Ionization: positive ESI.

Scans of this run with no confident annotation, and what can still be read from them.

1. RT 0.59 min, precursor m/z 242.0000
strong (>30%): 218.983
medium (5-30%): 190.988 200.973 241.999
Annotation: Likely inorganic or metal-containing ion. Confidence 0.80.

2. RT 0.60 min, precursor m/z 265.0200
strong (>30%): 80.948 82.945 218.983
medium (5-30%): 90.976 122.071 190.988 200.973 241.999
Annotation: Likely inorganic or metal-containing ion. Confidence 0.80.

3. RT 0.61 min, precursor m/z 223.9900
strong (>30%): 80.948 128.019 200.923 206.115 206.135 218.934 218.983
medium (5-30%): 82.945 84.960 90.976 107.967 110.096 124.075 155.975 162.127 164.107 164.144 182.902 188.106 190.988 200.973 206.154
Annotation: Likely inorganic or metal-containing ion. A better scan would help confirm this. Confidence 0.76.

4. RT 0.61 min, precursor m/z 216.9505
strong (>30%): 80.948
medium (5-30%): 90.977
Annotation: Likely inorganic or metal-containing ion. Confidence 0.80.

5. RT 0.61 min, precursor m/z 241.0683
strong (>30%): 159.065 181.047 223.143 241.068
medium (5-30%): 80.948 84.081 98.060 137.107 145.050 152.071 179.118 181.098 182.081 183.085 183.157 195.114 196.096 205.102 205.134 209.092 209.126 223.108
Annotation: Neutral losses: C2H4O2 to 181.047. Small ions: 98.060 C5H8NO+.

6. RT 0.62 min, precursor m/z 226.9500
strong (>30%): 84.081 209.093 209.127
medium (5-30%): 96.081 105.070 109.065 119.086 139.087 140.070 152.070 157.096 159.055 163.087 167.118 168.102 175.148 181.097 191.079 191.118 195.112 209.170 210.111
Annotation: Unassigned.

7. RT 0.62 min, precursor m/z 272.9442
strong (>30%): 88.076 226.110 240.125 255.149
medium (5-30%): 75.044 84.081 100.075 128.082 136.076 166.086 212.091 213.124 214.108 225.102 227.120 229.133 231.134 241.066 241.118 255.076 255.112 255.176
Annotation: Likely inorganic or metal-containing ion. A better scan would help confirm this. Confidence 0.78.

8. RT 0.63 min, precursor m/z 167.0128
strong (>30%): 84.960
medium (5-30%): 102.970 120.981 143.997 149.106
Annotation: Likely inorganic or metal-containing ion. Confidence 0.80.

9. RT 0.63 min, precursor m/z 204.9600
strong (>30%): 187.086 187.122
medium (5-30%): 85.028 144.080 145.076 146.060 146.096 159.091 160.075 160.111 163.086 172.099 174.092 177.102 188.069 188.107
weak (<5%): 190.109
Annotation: Likely inorganic or metal-containing ion. A better scan would help confirm this. Confidence 0.78.

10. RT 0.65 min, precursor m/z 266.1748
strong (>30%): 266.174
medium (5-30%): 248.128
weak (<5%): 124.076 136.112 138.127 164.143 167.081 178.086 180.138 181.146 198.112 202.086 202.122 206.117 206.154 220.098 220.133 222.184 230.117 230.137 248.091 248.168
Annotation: Composition C15H24NO3+; not identified further. A better scan would help confirm this.

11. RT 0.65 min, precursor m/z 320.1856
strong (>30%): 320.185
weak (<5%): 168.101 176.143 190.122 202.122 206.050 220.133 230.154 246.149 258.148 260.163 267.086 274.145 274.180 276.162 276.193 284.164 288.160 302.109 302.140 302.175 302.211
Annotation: Tentative composition C18H26NO4+. Confidence 0.85.
Peak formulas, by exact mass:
  168.101 C9H14NO2+ loss of C9H12O2
  176.143 C12H18N+ loss of C6H8O4
  190.122 C12H16NO+ loss of C6H10O3
  202.122 C13H16NO+ loss of C5H10O3
  220.133 C13H18NO2+ loss of C5H8O2
  230.154 C15H20NO+ loss of C3H6O3
  246.149 C15H20NO2+ loss of C3H6O2
  258.148 C16H20NO2+ loss of C2H6O2
  260.163 C16H22NO2+ loss of C2H4O2
  274.180 C17H24NO2+ loss of CH2O2
  284.164 C18H22NO2+ loss of 2 H2O
  288.160 C17H22NO3+ loss of CH4O
  302.175 C18H24NO3+ loss of H2O
  320.185 precursor

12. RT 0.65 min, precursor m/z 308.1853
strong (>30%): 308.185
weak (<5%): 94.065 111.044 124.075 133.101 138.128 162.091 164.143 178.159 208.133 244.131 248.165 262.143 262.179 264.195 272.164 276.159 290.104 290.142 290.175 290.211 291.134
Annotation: Likely formula C17H25NO4 ([M+H]+, ion C17H26NO4+). Confidence 0.85.
Peak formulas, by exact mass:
  94.065 C6H8N+
  111.044 C6H7O2+ loss of C11H19NO2
  124.075 C7H10NO+ loss of C10H16O3
  138.128 C9H16N+ loss of C8H10O4
  162.091 C10H12NO+ loss of C7H14O3
  164.143 C11H18N+ loss of C6H8O4
  178.159 C12H20N+ loss of C5H6O4
  208.133 C12H18NO2+ loss of C5H8O2
  248.165 C15H22NO2+ loss of C2H4O2
  262.143 C15H20NO3+ loss of C2H6O
  262.179 C16H24NO2+ loss of CH2O2
  264.195 C16H26NO2+ loss of CO2
  272.164 C17H22NO2+ loss of 2 H2O
  276.159 C16H22NO3+ loss of CH4O
  290.175 C17H24NO3+ loss of H2O
  308.185 precursor

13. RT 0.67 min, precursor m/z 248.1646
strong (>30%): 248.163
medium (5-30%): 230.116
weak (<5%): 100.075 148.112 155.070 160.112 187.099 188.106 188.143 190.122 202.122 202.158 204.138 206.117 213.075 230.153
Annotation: Likely formula C15H21NO2 ([M+H]+, ion C15H22NO2+). Confidence 0.70.
Possible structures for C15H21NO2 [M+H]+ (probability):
  0.18 O=C1CC2=C(CCN3CCC4CCCCC243)CO1
  0.11 CC1CC2C(=O)C(O)=C3CCN4CCCC2C34C1
  0.03 CC1CC(=O)N2CCCC3=C(CC2)C(CC3=O)C1
  0.03 CC(C)C1C2OC(=O)C1C1CCC3C=NC2C31C (in silico)
  0.65 other
Peak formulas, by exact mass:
  100.075 C5H10NO+ loss of C10H12O
  148.112 C10H14N+ loss of C5H8O2
  160.112 C11H14N+ loss of C4H8O2
  188.106 C12H14NO+ loss of C3H8O
  188.143 C13H18N+ loss of C2H4O2
  190.122 C12H16NO+ loss of C3H6O
  202.122 C13H16NO+ loss of C2H6O
  202.158 C14H20N+ loss of CH2O2
  204.138 C13H18NO+ loss of C2H4O
  206.117 C12H16NO2+ loss of C3H6
  230.153 C15H20NO+ loss of H2O
  248.163 precursor

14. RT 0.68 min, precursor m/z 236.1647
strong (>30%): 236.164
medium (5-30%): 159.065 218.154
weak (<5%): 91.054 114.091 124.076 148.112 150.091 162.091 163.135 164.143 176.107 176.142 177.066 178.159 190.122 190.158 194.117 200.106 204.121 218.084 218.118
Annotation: Tentative composition C14H22NO2+. A better scan would help confirm this.

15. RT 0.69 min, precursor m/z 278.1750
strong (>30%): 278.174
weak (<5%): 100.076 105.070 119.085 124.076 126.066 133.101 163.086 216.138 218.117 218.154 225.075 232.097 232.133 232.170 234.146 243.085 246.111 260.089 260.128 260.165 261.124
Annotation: Tentative composition C16H24NO3+. Confidence 0.85.
Peak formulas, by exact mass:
  100.076 C5H10NO+ loss of C11H14O2
  105.070 C8H9+ loss of C8H15NO3
  119.085 C9H11+ loss of C7H13NO3
  124.076 C7H10NO+ loss of C9H14O2
  216.138 C14H18NO+ loss of C2H6O2
  218.117 C13H16NO2+ loss of C3H8O
  218.154 C14H20NO+ loss of C2H4O2
  232.133 C14H18NO2+ loss of C2H6O
  232.170 C15H22NO+ loss of CH2O2
  260.165 C16H22NO2+ loss of H2O
  278.174 precursor

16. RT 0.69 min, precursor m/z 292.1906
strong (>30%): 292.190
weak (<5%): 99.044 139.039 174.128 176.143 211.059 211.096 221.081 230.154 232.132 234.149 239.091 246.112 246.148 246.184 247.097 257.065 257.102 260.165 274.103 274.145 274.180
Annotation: Tentative composition C17H26NO3+. Confidence 0.53.
Possible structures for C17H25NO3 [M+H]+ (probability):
  0.07 Annopodine, COC(=O)C1=C2CC3CN4CCCC(C(O)C1)C24CC3C
  0.04 Lyconnotine, COC(=O)C(C)CC12C3=CCC(O)C1CCCN2CC=C3
  0.89 other
Peak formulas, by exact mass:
  99.044 C5H7O2+ loss of C12H19NO
  139.039 C7H7O3+ loss of C10H19N
  174.128 C12H16N+ loss of C5H10O3
  176.143 C12H18N+ loss of C5H8O3
  230.154 C15H20NO+ loss of C2H6O2
  232.132 C14H18NO2+ loss of C3H8O
  234.149 C14H20NO2+ loss of C3H6O
  246.148 C15H20NO2+ loss of C2H6O
  246.184 C16H24NO+ loss of CH2O2
  260.165 C16H22NO2+ loss of CH4O
  274.180 C17H24NO2+ loss of H2O
  292.190 precursor

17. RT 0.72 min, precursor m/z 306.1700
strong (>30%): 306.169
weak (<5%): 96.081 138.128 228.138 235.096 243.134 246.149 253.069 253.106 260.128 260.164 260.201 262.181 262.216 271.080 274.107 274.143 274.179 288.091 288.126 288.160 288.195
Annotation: Tentative composition C17H24NO4+.

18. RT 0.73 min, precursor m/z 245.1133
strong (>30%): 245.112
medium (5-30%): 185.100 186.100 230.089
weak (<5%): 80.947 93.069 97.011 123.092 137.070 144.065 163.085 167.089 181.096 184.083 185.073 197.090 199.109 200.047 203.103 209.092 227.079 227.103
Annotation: Tentatively palythine, COC1C(=N)CC(O)(CO)CC1=NCC(=O)O (C10H16N2O5, [M+H]+). Class: Carboxylic acids and derivatives. Confidence 0.66.
Possible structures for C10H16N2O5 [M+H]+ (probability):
  0.66 palythine, COC1C(=N)CC(O)(CO)CC1=NCC(=O)O
  0.34 other
Peak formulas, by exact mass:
  93.069 C7H9+ loss of C3H8N2O5
  123.092 C7H11N2+ loss of C3H6O5
  137.070 C7H9N2O+ loss of C3H8O4
  144.065 C6H10NO3+ loss of C4H7NO2
  163.085 C9H11N2O+ loss of CH6O4
  181.096 C9H13N2O2+ loss of CH2O2 + H2O
  203.103 C8H15N2O4+ loss of C2H2O
  209.092 C10H13N2O3+ loss of 2 H2O
  227.103 C10H15N2O4+ loss of H2O
  230.089 C9H14N2O5+•
  245.112 precursor

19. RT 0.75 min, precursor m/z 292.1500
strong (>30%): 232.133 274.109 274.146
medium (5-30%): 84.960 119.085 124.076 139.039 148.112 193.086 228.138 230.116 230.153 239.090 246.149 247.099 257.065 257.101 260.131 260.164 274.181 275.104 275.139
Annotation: Small ions: 148.112 C10H14N+, 139.039 C7H7O3+, 124.076 C7H10NO+, 119.085 C9H11+.

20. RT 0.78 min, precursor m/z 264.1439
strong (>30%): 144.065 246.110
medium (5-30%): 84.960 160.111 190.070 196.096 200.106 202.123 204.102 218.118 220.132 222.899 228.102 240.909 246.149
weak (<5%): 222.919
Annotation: Likely inorganic or metal-containing ion. A better scan would help confirm this. Confidence 0.78.

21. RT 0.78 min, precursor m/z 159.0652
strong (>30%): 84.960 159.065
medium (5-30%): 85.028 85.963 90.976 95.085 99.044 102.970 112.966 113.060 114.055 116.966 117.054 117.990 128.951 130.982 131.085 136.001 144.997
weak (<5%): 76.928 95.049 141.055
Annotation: Composition C7H11O4+; not identified further. A better scan would help confirm this.

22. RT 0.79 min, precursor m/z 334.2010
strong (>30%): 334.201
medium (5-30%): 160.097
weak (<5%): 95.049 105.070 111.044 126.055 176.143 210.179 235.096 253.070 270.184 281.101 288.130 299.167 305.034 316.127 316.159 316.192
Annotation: Tentative composition C19H28NO4+. Confidence 0.85.
Peak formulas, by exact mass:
  95.049 C6H7O+
  105.070 C8H9+
  111.044 C6H7O2+
  126.055 C6H8NO2+
  160.097 C7H14NO3+ loss of C12H14O
  176.143 C12H18N+ loss of C7H10O4
  235.096 C13H15O4+ loss of C6H13N
  270.184 C18H24NO+ loss of CH2O2 + H2O
  334.201 precursor
